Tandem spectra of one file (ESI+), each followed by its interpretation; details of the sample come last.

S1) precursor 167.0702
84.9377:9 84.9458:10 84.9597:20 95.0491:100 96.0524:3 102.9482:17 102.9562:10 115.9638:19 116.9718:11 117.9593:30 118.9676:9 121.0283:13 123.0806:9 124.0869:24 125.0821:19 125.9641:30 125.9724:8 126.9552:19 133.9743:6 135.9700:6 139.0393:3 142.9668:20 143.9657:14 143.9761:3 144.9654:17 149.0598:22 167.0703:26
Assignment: [M+H]+ of C9H10O3; a weak lead is 4-ethoxybenzoic acid, CCOc1ccc(C(=O)O)cc1 or something close to it. Some main peaks are unassigned, so the spectrum may be mixed. RT = 149 s

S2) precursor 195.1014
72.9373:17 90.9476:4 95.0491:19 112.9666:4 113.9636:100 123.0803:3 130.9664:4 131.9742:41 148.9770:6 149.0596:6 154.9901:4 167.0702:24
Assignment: Ion formula probably C11H15O3+. Some main peaks are unassigned, so the spectrum may be mixed. RT = 148 s

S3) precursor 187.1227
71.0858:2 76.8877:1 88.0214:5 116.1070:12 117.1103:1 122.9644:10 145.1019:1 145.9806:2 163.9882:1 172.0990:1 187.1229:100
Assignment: Not annotated. RT = 147 s

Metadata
Acquired on: Q Exactive
Method: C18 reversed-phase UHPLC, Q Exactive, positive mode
Run type: blank
Title: SEED - Rat Cecum
Accession: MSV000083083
